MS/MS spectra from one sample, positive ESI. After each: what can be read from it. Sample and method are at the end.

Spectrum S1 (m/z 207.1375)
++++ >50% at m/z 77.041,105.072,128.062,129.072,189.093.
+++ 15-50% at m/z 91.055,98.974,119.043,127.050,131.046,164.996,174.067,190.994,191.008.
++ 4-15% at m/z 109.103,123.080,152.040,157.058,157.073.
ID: Ion formula probably C13H19O2+. Some main peaks are unassigned, so the spectrum may be mixed. tR 908 s.

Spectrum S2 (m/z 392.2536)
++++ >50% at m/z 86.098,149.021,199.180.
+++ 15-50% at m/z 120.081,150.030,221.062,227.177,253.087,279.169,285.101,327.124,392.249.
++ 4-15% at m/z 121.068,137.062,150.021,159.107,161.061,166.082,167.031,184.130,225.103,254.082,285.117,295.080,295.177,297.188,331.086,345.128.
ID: Ion formula probably C21H34N3O4+. Confidence 0.81. tR 906 s.
Assigned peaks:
  86.098 = C5H12N+
  120.081 = C8H10N+
  150.030 = C6H4N3O2+
  161.061 = C10H9O2+
  166.082 = C4H12N3O4+
  199.180 = C11H23N2O+
  279.169 = C15H23N2O3+
Candidates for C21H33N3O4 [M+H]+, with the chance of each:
  Leu-Leu-Phe, CC(C)CC(N)C(=O)NC(CC(C)C)C(=O)NC(Cc1ccccc1)C(=O)O 0.15
  Ile-Leu-Phe, CCC(C)C(N)C(=O)NC(CC(C)C)C(=O)NC(Cc1ccccc1)C(=O)O 0.11
  Leu-Ile-Phe, CCC(C)C(NC(=O)C(N)CC(C)C)C(=O)NC(Cc1ccccc1)C(=O)O 0.10
  CCCCC(N)C(=O)NC(CC(C)C)C(=O)NC(Cc1ccccc1)C(=O)O 0.07
  Ile-Ile-Phe, CCC(C)C(N)C(=O)NC(C(=O)NC(Cc1ccccc1)C(=O)O)C(C)CC 0.06
  none of these 0.51

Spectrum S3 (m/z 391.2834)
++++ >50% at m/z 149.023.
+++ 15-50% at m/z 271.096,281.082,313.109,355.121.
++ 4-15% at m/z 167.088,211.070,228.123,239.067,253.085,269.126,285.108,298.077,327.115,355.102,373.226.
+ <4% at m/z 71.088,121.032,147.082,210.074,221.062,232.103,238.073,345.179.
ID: Ion C24H39O4+, likely [M+H]+ of C24H38O4; structure open. Some main peaks are unassigned, so the spectrum may be mixed. tR 893 s.

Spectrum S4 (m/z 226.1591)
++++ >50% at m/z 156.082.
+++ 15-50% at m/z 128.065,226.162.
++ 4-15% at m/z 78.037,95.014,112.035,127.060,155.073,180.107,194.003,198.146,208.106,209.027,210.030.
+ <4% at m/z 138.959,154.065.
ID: Formula candidates: C16H20N+ (27% of fragment height). Top candidate: [M+H]+ of C16H19N. Fragments with one fitting formula: 156.082 C11H10N+. tR 897 s.

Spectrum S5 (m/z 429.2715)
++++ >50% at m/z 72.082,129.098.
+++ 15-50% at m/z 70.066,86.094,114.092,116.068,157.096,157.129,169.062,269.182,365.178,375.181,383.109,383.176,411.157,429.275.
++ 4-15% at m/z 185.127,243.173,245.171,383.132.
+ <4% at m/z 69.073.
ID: Fragments with one fitting formula: 72.082 C4H10N+, 70.066 C4H8N+. Often a marker: 70.066 (proline immonium); isomers are possible. tR 901 s.

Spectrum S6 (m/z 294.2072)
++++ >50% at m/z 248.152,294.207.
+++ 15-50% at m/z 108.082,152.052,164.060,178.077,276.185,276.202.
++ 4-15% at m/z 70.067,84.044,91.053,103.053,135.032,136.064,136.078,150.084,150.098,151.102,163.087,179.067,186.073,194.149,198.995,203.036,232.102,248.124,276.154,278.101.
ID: Fragments with one fitting formula: 108.082 C7H10N+, 84.044 C4H6NO+. tR 909 s.

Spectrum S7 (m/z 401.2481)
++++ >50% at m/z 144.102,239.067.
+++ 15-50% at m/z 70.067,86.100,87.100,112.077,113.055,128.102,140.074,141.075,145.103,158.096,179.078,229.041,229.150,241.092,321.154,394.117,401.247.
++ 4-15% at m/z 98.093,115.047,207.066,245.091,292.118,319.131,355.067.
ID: Fragments with one fitting formula: 158.096 C11H12N+, 112.077 C6H10NO+. tR 907 s.

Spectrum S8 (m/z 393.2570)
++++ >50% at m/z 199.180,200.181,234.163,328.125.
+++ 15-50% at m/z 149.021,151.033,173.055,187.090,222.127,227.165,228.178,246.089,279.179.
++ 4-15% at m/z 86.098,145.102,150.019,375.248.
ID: Ion formula probably C21H34N3O4+. The selected precursor is its M+1 isotope peak. tR 907 s.

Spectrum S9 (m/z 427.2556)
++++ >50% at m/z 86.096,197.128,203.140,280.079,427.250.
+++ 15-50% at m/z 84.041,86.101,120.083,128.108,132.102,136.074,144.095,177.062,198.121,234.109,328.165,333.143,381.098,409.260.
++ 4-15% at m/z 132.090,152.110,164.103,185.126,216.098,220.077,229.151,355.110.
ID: Fragments with one fitting formula: 128.108 C7H14NO+, 86.096 C5H12N+. Often a marker: 86.096 (leucine or isoleucine immonium); isomers are possible. tR 894 s.

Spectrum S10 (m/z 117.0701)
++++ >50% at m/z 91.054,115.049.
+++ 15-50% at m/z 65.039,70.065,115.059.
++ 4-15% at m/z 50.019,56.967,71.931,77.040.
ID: Fragments with one fitting formula: 91.054 C7H7+, 65.039 C5H5+. Often a marker: 91.054 (benzyl or tropylium); isomers are possible. tR 892 s.

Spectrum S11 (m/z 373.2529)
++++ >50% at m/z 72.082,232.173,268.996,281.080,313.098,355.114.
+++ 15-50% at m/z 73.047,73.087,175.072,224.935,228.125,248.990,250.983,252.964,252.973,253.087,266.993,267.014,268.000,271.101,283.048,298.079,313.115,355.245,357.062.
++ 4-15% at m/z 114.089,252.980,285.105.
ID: Ion formula probably C18H34N3O5+. The selected precursor is its M+1 isotope peak. tR 893 s.

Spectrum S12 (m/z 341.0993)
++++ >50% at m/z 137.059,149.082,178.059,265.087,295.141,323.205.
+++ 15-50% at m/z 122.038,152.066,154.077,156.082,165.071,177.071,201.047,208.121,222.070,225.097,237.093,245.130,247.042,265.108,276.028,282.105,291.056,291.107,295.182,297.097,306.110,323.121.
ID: Fragments with one fitting formula: 156.082 C11H10N+. tR 898 s.

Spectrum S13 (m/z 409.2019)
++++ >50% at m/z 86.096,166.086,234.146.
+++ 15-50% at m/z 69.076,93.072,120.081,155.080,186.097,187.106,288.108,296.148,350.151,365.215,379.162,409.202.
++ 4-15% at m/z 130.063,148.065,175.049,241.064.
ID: Precursor loses CO2 to 365.215. Fragments with one fitting formula: 120.081 C8H10N+, 86.096 C5H12N+. Often a marker: 120.081 (phenylalanine immonium), 86.096 (leucine or isoleucine immonium); isomers are possible. tR 906 s.

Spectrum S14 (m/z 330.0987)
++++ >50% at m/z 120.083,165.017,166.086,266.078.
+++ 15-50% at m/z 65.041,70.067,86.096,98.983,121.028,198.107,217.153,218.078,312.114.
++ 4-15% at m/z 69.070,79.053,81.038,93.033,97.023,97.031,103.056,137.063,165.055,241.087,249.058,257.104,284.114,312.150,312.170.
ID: Fragments with one fitting formula: 86.096 C5H12N+, 69.070 C5H9+. Often a marker: 86.096 (leucine or isoleucine immonium); isomers are possible. tR 901 s.

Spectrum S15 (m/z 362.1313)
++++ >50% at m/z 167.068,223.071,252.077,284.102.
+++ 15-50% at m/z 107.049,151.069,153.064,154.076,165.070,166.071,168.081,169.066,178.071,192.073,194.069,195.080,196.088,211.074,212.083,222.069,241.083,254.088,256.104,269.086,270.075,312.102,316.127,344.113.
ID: Ion formula C19H21O7+; adduct and structure open. The selected precursor is its M+1 isotope peak. tR 908 s.

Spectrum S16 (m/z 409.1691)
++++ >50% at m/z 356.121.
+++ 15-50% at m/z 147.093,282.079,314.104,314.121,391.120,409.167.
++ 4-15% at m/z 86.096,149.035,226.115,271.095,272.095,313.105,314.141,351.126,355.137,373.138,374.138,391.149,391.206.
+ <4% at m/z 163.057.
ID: Ion formula probably C20H26NO8+. The selected precursor is its M+1 isotope peak. tR 896 s.

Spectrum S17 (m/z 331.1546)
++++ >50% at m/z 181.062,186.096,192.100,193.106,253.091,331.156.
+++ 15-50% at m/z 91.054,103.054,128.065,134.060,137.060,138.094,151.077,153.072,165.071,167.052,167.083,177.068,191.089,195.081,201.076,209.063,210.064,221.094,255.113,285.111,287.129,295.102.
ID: Fragments with one fitting formula: 103.054 C8H7+, 91.054 C7H7+. Often a marker: 91.054 (benzyl or tropylium); isomers are possible. tR 894 s.

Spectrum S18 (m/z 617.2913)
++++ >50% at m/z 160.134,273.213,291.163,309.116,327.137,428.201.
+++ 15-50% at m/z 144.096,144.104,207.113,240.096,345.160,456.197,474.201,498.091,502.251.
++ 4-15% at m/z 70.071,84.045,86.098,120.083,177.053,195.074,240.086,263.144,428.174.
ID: Fragments with one fitting formula: 160.134 C8H18NO2+, 86.098 C5H12N+, 84.045 C4H6NO+. tR 909 s.

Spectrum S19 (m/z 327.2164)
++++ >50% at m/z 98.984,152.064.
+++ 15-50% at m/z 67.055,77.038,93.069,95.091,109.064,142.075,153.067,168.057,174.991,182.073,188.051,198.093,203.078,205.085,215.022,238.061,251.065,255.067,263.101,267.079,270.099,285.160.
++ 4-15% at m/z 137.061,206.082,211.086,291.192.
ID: Ion formula probably C18H31O5+. Another ion of the same compound would help confirm this. Some main peaks are unassigned, so the spectrum may be mixed. tR 905 s.

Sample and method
Source given for the study: vinegar
MS platform: Agilent 5977B,  TripleTOF5600
Material: commercial vinegar
Title: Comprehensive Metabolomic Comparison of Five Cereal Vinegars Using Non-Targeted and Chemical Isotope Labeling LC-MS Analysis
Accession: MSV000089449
